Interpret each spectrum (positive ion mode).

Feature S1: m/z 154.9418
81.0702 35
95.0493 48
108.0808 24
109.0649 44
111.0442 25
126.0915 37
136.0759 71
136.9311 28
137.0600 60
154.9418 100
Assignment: Losses from the precursor: H2O to 136.9311. Elutes at 4.0 min.

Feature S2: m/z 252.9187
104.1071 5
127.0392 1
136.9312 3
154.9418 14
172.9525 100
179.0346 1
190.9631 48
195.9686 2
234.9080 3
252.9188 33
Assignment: Reads as inorganic or metal-containing ion. Estimated probability 0.80. Elutes at 4.1 min.

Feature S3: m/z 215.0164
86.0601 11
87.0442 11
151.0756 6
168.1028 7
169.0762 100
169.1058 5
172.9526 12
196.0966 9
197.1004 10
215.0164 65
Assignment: Reads as inorganic or metal-containing ion. This scan alone may not settle the call. Estimated probability 0.78. Elutes at 4.1 min.

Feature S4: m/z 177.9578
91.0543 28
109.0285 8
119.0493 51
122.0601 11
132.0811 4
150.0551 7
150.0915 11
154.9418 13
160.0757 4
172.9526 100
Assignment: No confident match or formula. Elutes at 4.1 min.

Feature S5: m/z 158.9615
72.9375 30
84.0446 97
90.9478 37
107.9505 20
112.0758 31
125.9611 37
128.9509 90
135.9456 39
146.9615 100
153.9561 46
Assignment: Reads as inorganic or metal-containing ion. Estimated probability 0.80. Elutes at 4.1 min.

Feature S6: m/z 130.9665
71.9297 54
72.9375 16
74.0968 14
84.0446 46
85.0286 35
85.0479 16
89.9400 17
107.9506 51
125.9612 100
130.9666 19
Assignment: Reads as inorganic or metal-containing ion. Estimated probability 0.80. Elutes at 4.3 min.

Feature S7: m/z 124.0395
79.0543 1
80.0497 7 C5H6N+ (CO2 lost)
81.0575 1
82.0654 2
94.0288 1 C5H4NO+ (CH2O lost)
96.0445 12 C5H6NO+ (CO lost)
96.0808 6
109.0525 1
112.0395 8
124.0395 100 precursor
Assignment: Ion formula probably C6H6NO2+. May be an in-source fragment. Estimated probability 0.87. Elutes at 4.3 min.

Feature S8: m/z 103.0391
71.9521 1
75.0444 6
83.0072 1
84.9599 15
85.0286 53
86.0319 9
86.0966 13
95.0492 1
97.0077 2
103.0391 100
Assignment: Losses from the precursor: H2O to 85.0286, CO to 75.0444. Fragments with one fitting formula: 85.0286 C4H5O2+, 75.0444 C3H7O2+. Elutes at 4.6 min.

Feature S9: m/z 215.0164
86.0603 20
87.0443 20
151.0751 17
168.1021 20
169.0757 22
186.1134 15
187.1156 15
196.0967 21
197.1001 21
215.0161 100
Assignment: Fragments with one fitting formula: 87.0443 C4H7O2+. Elutes at 4.7 min.

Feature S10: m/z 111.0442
82.0416 3
82.0527 2
83.0494 100 C5H7O+ (CO lost)
88.0045 2
91.0543 2
93.0336 4
93.0700 3
95.0493 2
106.0043 2
111.0442 100 precursor
Assignment: Likely formula C6H6O2 ([M+H]+, ion C6H7O2+). Estimated probability 0.82. Elutes at 4.9 min.
Ranked candidates for C6H6O2 [M+H]+: Hydroquinone, Oc1ccc(O)cc1 9% | Resorcinol, Oc1cccc(O)c1 6% | Catechol, Oc1ccccc1O 6% | 5-Methylfurfural, Cc1ccc(C=O)o1 4% | something else 75%

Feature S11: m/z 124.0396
79.0545 2
80.0498 7 C5H6N+ (CO2 lost)
81.0576 1
82.0654 2
96.0445 12 C5H6NO+ (CO lost)
96.0809 5
106.0654 1
109.0523 2
112.0395 9
124.0395 100 precursor
Assignment: Ion formula probably C6H6NO2+. May be an in-source fragment. Estimated probability 0.89. Elutes at 5.0 min.

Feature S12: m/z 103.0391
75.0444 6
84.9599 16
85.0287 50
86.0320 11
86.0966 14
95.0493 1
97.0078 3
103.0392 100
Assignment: Losses from the precursor: H2O to 85.0287, CO to 75.0444. Fragments with one fitting formula: 85.0287 C4H5O2+, 75.0444 C3H7O2+. Elutes at 5.2 min.

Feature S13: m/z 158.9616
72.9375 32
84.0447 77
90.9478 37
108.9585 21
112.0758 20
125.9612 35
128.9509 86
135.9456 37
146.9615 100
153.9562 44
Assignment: Reads as inorganic or metal-containing ion. Estimated probability 0.80. Elutes at 5.4 min.

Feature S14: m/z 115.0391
72.9373 1
73.0287 2
74.9378 3
85.0284 1
87.0078 12 C3H3O3+ (C2H4 lost)
87.0442 57 C4H7O2+ (CO lost)
88.9685 2
92.9482 3
97.0285 6 C5H5O2+ (H2O lost)
115.0391 100 precursor
Assignment: Likely formula C5H6O3 ([M+H]+, ion C5H7O3+). Estimated probability 0.89. Elutes at 5.5 min.
Ranked candidates for C5H6O3 [M+H]+: 2,3-dihydro-1,4-dioxepin-5-one, O=C1C=COCCO1 10% | 2H-pyran-4,5-diol, OC1=CCOC=C1O 3% | something else 87%

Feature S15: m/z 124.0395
79.0546 1
80.0498 7 C5H6N+ (CO2 lost)
81.0576 1
82.0654 2
96.0445 12 C5H6NO+ (CO lost)
96.0809 5
109.0526 1
112.0395 10
119.0190 1
124.0395 100 precursor
Assignment: Ion formula probably C6H6NO2+. May be an in-source fragment. Estimated probability 0.83. Elutes at 5.5 min.

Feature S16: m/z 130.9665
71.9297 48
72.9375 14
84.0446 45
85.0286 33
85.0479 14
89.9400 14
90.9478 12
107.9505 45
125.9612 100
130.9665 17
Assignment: Reads as inorganic or metal-containing ion. Estimated probability 0.80. Elutes at 5.6 min.

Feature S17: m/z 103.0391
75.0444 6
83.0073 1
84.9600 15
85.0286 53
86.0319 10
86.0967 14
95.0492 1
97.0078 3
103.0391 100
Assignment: Losses from the precursor: H2O to 85.0286, CO to 75.0444. Fragments with one fitting formula: 85.0286 C4H5O2+, 75.0444 C3H7O2+. Elutes at 5.9 min.

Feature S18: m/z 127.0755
71.0495 31 C4H7O+ (C3H4O lost)
79.0545 3
81.0337 72 C5H5O+ (C2H6O lost)
81.0701 10 C6H9+ (CH2O2 lost)
82.0653 3
84.9920 3
85.0286 20 C4H5O2+ (C3H6 lost)
99.0442 61 C5H7O2+ (C2H4 lost)
109.0286 100
127.0753 5 precursor
Assignment: Likely formula C7H10O2 ([M+H]+, ion C7H11O2+). Estimated probability 0.80. Elutes at 6.0 min.
Ranked candidates for C7H10O2 [M+H]+: 2-(Ethoxymethyl)furan, CCOCc1ccco1 31% | 6-heptynoic acid, C#CCCCCC(=O)O 8% | 3-propylcyclobutane-1,2-dione, CCCC1CC(=O)C1=O 3% | something else 58%

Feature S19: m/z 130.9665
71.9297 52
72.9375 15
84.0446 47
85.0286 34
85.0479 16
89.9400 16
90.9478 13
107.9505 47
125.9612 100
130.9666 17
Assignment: Reads as inorganic or metal-containing ion. Estimated probability 0.80. Elutes at 6.0 min.

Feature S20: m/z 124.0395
79.0546 1
80.0498 7 C5H6N+ (CO2 lost)
81.0577 1
82.0654 2
96.0445 11 C5H6NO+ (CO lost)
96.0809 6
106.0656 1
109.0525 1
112.0394 9
124.0395 100 precursor
Assignment: Likely formula C6H5NO2 ([M+H]+, ion C6H6NO2+). Likely class: Pyridines and derivatives. This scan alone may not settle the call. Estimated probability 0.93. Elutes at 6.2 min.
Ranked candidates for C6H5NO2 [M+H]+: nicotinic acid, O=C(O)c1cccnc1 43% | Isonicotinic acid, O=C(O)c1ccncc1 3% | something else 54%

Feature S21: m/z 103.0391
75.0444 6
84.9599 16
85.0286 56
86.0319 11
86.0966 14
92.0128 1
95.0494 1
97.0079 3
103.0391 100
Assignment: Losses from the precursor: H2O to 85.0286, CO to 75.0444. Fragments with one fitting formula: 85.0286 C4H5O2+, 75.0444 C3H7O2+. Elutes at 6.3 min.

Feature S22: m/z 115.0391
72.9377 1
73.0287 2
74.9379 2
85.0286 2
87.0079 13 C3H3O3+ (C2H4 lost)
87.0442 53 C4H7O2+ (CO lost)
88.9686 2
92.9483 2
97.0286 6 C5H5O2+ (H2O lost)
115.0392 100 precursor
Assignment: Likely formula C5H6O3 ([M+H]+, ion C5H7O3+). Estimated probability 0.89. Elutes at 6.4 min.
Ranked candidates for C5H6O3 [M+H]+: 2,3-dihydro-1,4-dioxepin-5-one, O=C1C=COCCO1 10% | 2H-pyran-4,5-diol, OC1=CCOC=C1O 3% | something else 87%

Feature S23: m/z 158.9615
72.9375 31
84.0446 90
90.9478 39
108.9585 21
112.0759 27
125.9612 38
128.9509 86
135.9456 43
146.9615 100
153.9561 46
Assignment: Reads as inorganic or metal-containing ion. Estimated probability 0.80. Elutes at 6.5 min.

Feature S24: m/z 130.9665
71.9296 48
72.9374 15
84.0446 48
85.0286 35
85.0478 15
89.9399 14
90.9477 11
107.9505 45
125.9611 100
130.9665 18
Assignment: Reads as inorganic or metal-containing ion. Estimated probability 0.80. Elutes at 6.5 min.

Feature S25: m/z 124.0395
79.0544 1
80.0498 6 C5H6N+ (CO2 lost)
81.0576 1
82.0655 2
96.0445 11 C5H6NO+ (CO lost)
96.0809 5
106.0654 1
109.0525 1
112.0395 9
124.0395 100 precursor
Assignment: Likely formula C6H5NO2 ([M+H]+, ion C6H6NO2+). Likely class: Pyridines and derivatives. This scan alone may not settle the call. Estimated probability 0.93. Elutes at 6.9 min.
Ranked candidates for C6H5NO2 [M+H]+: nicotinic acid, O=C(O)c1cccnc1 43% | Isonicotinic acid, O=C(O)c1ccncc1 3% | something else 54%

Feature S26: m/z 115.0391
73.0287 1
74.9378 3
85.0286 2
87.0079 13 C3H3O3+ (C2H4 lost)
87.0442 50 C4H7O2+ (CO lost)
88.9686 2
90.9477 1
92.9482 3
97.0286 6 C5H5O2+ (H2O lost)
115.0391 100 precursor
Assignment: Likely formula C5H6O3 ([M+H]+, ion C5H7O3+). Estimated probability 0.89. Elutes at 7.0 min.
Ranked candidates for C5H6O3 [M+H]+: 2,3-dihydro-1,4-dioxepin-5-one, O=C1C=COCCO1 10% | 2H-pyran-4,5-diol, OC1=CCOC=C1O 3% | something else 87%

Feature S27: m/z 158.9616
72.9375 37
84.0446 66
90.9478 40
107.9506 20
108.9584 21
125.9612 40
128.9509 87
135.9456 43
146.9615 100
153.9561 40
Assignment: Reads as inorganic or metal-containing ion. Estimated probability 0.80. Elutes at 7.1 min.

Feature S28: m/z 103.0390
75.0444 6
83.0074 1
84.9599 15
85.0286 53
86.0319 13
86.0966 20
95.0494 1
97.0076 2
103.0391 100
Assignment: Losses from the precursor: H2O to 85.0286, CO to 75.0444. Fragments with one fitting formula: 85.0286 C4H5O2+, 75.0444 C3H7O2+. Elutes at 7.1 min.

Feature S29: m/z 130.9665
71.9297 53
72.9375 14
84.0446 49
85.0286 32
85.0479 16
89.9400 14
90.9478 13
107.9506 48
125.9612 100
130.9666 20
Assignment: Reads as inorganic or metal-containing ion. Estimated probability 0.80. Elutes at 7.2 min.

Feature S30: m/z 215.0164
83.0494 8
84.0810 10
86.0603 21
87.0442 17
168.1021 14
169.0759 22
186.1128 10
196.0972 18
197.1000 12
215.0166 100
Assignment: Fragments with one fitting formula: 87.0442 C4H7O2+. Elutes at 7.2 min.

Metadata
Organism or sample type: Solanum lycopersicum
Mass spectrometer: Q Exactive
Method: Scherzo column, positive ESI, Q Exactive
Extract: methanol-water (1:1)
Material: Core
Study: Tomato Endophyte Positive Mode
MassIVE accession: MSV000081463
